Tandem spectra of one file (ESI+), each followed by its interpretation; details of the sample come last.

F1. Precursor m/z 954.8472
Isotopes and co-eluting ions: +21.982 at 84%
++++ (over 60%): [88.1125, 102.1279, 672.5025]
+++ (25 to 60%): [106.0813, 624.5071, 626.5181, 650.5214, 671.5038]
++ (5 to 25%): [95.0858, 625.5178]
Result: Tentative composition C61H112NO6+. Confidence 0.84. Eluted at 977 s. Energy setting: 25.
Fragment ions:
626.5181: C40H68NO4+
625.5178: C41H69O4+
95.0858: C7H11+

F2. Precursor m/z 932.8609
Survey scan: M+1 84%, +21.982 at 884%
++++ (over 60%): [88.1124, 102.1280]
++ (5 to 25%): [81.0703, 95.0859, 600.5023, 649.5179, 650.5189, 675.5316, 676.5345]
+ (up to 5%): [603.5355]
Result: Tentative composition C59H114NO6+. A better scan would help confirm this. Confidence 0.79. Eluted at 1002 s. Energy setting: 25.
Fragment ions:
603.5355: C39H71O4+
95.0859: C7H11+
81.0703: C6H9+

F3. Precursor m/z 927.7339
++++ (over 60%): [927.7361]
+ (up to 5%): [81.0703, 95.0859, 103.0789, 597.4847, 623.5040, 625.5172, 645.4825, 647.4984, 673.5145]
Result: Low-mass fragments fit 95.0859 C7H11+, 81.0703 C6H9+. Formula: undetermined. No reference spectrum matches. The spectrum may be mixed. Eluted at 964 s. Energy setting: 25.

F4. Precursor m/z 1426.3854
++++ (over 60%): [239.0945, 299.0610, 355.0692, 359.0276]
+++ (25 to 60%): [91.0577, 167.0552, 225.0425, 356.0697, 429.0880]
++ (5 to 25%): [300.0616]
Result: Likely siloxane background ion. Confidence 0.95. Eluted at 990 s. Energy setting: 25.

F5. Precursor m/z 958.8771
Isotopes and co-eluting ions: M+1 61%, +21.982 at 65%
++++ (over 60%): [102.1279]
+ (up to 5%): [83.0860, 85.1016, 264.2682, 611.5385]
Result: Tentative composition C61H116NO6+. Confidence 0.83. Eluted at 991 s. Energy setting: 25.

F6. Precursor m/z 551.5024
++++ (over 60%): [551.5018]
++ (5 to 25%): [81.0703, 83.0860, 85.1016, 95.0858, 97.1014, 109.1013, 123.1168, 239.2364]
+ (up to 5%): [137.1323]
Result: The ion is C35H67O4+. Confidence 1.00. Eluted at 999 s. Energy setting: 25.
Fragment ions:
551.5018: precursor
239.2364: C16H31O+
137.1323: C10H17+
123.1168: C9H15+
109.1013: C8H13+
97.1014: C7H13+
95.0858: C7H11+
85.1016: C6H13+
83.0860: C6H11+
81.0703: C6H9+

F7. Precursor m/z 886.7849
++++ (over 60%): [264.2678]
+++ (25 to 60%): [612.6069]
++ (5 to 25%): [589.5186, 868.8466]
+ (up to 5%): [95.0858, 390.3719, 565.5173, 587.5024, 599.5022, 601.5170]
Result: The ion is C56H104NO6+. The spectrum may be mixed. Eluted at 1005 s. Energy setting: 25.

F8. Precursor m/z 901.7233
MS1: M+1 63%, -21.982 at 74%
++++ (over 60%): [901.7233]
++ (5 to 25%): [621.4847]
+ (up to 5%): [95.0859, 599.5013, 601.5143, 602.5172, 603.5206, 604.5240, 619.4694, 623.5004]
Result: Ion C57H98NaO6+, likely [M+Na]+ of C57H98O6; structure open. Class: Glycerolipids. Confidence 0.96. Eluted at 961 s. Energy setting: 25.
Fragment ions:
901.7233: precursor
623.5004: C39H68NaO4+
621.4847: C39H66NaO4+
619.4694: C39H64NaO4+
604.5240: C42H68O2+•
599.5013: C37H68NaO4+
95.0859: C7H11+

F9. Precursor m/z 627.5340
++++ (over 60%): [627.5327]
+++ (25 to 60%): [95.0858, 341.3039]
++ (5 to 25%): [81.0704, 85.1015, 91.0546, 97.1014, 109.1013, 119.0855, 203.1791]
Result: The ion is C41H71O4+. Class: Glycerolipids. Confidence 0.96. Eluted at 992 s. Energy setting: 25.
Fragment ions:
627.5327: precursor
203.1791: C15H23+
119.0855: C9H11+
109.1013: C8H13+
97.1014: C7H13+
95.0858: C7H11+
91.0546: C7H7+
85.1015: C6H13+
81.0704: C6H9+

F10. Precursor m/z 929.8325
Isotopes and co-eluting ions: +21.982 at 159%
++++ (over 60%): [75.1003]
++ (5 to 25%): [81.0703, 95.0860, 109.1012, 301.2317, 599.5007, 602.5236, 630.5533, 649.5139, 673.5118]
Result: The ion is C59H110NO6+. What was isolated is the M+1 isotope of that ion. Eluted at 976 s. Energy setting: 25.

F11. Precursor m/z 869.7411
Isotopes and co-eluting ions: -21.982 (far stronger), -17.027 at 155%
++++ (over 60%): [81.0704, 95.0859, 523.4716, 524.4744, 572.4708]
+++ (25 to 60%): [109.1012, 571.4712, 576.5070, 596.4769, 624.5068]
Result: The ion is C55H98NO6+. Class: Glycerolipids. What was isolated is the M+1 isotope of that ion. Confidence 0.98. Eluted at 971 s. Energy setting: 25.

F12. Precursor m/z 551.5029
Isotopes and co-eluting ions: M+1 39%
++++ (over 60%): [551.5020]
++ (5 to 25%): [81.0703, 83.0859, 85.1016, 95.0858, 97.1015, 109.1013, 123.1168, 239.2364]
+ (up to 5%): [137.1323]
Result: Tentative composition C35H67O4+. Class: Glycerolipids. Confidence 0.70. Eluted at 1008 s. Energy setting: 25.
Fragment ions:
551.5020: precursor
239.2364: C16H31O+
137.1323: C10H17+
123.1168: C9H15+
109.1013: C8H13+
97.1015: C7H13+
95.0858: C7H11+
85.1016: C6H13+
83.0859: C6H11+
81.0703: C6H9+

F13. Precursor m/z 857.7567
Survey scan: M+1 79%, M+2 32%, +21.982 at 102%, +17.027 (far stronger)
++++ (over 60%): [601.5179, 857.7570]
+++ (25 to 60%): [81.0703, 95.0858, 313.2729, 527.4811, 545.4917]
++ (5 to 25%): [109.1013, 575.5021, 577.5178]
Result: Ion C55H101O6+, likely [M+H]+ of C55H100O6; structure open. Confidence 0.78. Eluted at 1000 s. Energy setting: 25.
Fragment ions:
857.7570: precursor
601.5179: C39H69O4+
577.5178: C37H69O4+
575.5021: C37H67O4+
545.4917: C36H65O3+
527.4811: C36H63O2+
313.2729: C19H37O3+
109.1013: C8H13+
95.0858: C7H11+
81.0703: C6H9+

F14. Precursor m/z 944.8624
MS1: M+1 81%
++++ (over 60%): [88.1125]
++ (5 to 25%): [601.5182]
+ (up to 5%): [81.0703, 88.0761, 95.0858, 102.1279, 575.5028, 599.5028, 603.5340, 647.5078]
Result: Tentative composition C60H114NO6+. Confidence 0.85. Eluted at 991 s. Energy setting: 25.
Fragment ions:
601.5182: C39H69O4+

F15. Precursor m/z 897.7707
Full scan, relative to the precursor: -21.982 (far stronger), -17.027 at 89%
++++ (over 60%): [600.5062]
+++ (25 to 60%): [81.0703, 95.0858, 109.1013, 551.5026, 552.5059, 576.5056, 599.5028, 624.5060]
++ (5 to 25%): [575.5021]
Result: The ion is C57H102NO6+. Class: Glycerolipids. What was isolated is the M+1 isotope of that ion. Confidence 0.98. Eluted at 996 s. Energy setting: 25.

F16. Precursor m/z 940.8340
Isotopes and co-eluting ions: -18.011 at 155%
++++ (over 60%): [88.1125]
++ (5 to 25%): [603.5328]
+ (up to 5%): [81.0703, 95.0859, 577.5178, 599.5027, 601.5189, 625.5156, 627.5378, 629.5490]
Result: Tentative composition C60H110NO6+. Confidence 0.74. Eluted at 965 s. Energy setting: 25.
Fragment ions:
601.5189: C39H69O4+

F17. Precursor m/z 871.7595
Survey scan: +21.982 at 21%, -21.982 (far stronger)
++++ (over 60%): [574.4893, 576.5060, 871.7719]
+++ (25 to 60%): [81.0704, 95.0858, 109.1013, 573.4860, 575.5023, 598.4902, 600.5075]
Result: The ion is C55H100NO6+. Class: Glycerolipids. What was isolated is the M+1 isotope of that ion. Confidence 0.93. Eluted at 1002 s. Energy setting: 25.

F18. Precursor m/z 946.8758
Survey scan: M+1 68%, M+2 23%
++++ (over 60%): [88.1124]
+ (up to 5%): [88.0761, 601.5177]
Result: Tentative composition C60H116NO6+. Confidence 0.53. Eluted at 1011 s. Energy setting: 25.

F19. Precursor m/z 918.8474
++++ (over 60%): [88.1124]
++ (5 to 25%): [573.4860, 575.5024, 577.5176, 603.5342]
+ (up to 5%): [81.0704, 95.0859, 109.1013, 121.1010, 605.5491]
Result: Tentative composition C58H112NO6+. Confidence 0.75. Eluted at 999 s. Energy setting: 25.
Fragment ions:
603.5342: C39H71O4+
577.5176: C37H69O4+
575.5024: C37H67O4+
95.0859: C7H11+

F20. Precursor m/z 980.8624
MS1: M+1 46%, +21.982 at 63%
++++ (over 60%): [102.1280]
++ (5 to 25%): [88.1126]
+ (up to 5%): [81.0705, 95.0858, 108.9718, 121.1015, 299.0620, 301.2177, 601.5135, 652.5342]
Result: Tentative composition C63H114NO6+. Class: Glycerolipids. A better scan would help confirm this. Confidence 0.85. Eluted at 983 s. Energy setting: 25.

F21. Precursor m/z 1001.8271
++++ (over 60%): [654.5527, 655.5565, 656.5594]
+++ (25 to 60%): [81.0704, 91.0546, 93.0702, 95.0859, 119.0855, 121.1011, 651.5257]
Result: Tentative composition C64H109N2O6+. This ion alone may not settle the call. Confidence 0.85. Eluted at 968 s. Energy setting: 25.
Fragment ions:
656.5594: C42H74NO4+
655.5565: C45H71N2O+
651.5257: C42H69NO4+•
121.1011: C9H13+
119.0855: C9H11+
95.0859: C7H11+
93.0702: C7H9+
91.0546: C7H7+
81.0704: C6H9+

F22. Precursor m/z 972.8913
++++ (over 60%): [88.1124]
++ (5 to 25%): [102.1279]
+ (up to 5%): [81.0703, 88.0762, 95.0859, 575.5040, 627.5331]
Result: Tentative composition C62H118NO6+. Confidence 0.59. Eluted at 1009 s. Energy setting: 25.

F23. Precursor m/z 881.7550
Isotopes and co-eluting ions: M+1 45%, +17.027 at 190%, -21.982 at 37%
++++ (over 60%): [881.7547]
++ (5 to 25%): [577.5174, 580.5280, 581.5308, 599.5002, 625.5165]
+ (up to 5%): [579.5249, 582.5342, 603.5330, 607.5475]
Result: Ion C55H102NaO6+, likely [M+Na]+ of C55H102O6; structure open. Class: Glycerolipids. Confidence 0.80. Eluted at 1010 s. Energy setting: 25.
Fragment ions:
881.7547: precursor
625.5165: C39H70NaO4+
599.5002: C37H68NaO4+
581.5308: C40H69O2+

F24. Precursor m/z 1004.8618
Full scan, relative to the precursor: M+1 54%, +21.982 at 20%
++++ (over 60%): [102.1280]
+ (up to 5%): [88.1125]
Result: Tentative composition C65H114NO6+. Class: Glycerolipids. Confidence 0.80. Eluted at 963 s. Energy setting: 25.

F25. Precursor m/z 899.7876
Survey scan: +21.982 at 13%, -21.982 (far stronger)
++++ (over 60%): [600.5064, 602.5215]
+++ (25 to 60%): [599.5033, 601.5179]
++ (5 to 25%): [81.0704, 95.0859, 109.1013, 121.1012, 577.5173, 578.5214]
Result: The ion is C57H104NO6+. What was isolated is the M+1 isotope of that ion. Eluted at 1009 s. Energy setting: 25.

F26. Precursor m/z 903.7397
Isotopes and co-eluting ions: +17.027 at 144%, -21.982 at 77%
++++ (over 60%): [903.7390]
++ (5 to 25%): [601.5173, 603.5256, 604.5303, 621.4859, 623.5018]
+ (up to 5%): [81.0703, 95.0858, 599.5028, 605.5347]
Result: Tentative composition C57H100NaO6+. Eluted at 982 s. Energy setting: 25.
Fragment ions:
903.7390: precursor
621.4859: C39H66NaO4+
95.0858: C7H11+
81.0703: C6H9+

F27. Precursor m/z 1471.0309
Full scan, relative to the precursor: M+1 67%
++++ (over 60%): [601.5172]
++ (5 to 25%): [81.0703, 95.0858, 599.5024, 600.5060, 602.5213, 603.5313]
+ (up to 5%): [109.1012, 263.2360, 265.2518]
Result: The ion is C81H150NO17P2+. Much of the strong signal is not assigned to this ion. Eluted at 962 s. Energy setting: 25.

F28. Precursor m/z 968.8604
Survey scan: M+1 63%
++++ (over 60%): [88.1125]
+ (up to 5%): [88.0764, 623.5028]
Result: Tentative composition C62H114NO6+. Confidence 0.83. Eluted at 982 s. Energy setting: 25.

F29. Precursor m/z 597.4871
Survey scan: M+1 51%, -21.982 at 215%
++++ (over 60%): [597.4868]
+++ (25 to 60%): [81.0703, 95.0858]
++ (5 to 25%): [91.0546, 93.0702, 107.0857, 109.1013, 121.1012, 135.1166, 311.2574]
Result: Tentative composition C39H65O4+. Eluted at 963 s. Energy setting: 25.
Fragment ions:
597.4868: precursor
311.2574: C19H35O3+
135.1166: C10H15+
121.1012: C9H13+
109.1013: C8H13+
107.0857: C8H11+
95.0858: C7H11+
93.0702: C7H9+
91.0546: C7H7+
81.0703: C6H9+

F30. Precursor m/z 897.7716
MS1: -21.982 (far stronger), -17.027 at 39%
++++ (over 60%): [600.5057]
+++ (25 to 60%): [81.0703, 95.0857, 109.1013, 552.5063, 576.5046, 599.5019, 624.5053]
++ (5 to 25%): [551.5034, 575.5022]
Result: The ion is C57H102NO6+. What was isolated is the M+1 isotope of that ion. Confidence 0.98. Eluted at 1003 s. Energy setting: 25.

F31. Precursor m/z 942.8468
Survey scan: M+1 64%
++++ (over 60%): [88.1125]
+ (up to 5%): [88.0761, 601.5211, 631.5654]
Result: Tentative composition C60H112NO6+. A better scan would help confirm this. Confidence 0.81. Eluted at 980 s. Energy setting: 25.

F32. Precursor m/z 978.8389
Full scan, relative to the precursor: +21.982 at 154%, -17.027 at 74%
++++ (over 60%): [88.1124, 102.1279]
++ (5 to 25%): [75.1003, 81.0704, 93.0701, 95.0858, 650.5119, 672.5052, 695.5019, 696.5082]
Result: Tentative composition C63H110NO6+. What was isolated is the M+2 isotope of that ion. Confidence 0.62. Eluted at 964 s. Energy setting: 25.

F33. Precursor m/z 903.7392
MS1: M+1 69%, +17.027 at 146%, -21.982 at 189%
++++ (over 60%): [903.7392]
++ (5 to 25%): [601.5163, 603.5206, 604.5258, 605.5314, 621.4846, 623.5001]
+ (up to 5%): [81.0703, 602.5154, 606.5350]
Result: Ion C57H100NaO6+, likely [M+Na]+ of C57H100O6; structure open. Confidence 0.86. Eluted at 975 s. Energy setting: 25.
Fragment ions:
903.7392: precursor
623.5001: C39H68NaO4+
621.4846: C39H66NaO4+
606.5350: C40H71NaO2+•
605.5314: C42H69O2+
601.5163: C37H70NaO4+
81.0703: C6H9+

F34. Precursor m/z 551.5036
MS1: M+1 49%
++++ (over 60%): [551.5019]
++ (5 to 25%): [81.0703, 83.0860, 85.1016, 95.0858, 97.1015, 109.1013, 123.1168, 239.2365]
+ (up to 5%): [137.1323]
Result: The ion is C35H67O4+. Confidence 1.00. Eluted at 987 s. Energy setting: 25.
Fragment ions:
551.5019: precursor
239.2365: C16H31O+
137.1323: C10H17+
123.1168: C9H15+
109.1013: C8H13+
97.1015: C7H13+
95.0858: C7H11+
85.1016: C6H13+
83.0860: C6H11+
81.0703: C6H9+

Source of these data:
Acquired on: Thermo Q Exactive Plus Orbitrap
Study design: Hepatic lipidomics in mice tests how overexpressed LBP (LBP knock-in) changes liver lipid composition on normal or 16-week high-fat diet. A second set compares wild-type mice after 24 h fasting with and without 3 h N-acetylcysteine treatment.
Method: positive mode, reversed phase C18
Run type: pooled QC
Sample: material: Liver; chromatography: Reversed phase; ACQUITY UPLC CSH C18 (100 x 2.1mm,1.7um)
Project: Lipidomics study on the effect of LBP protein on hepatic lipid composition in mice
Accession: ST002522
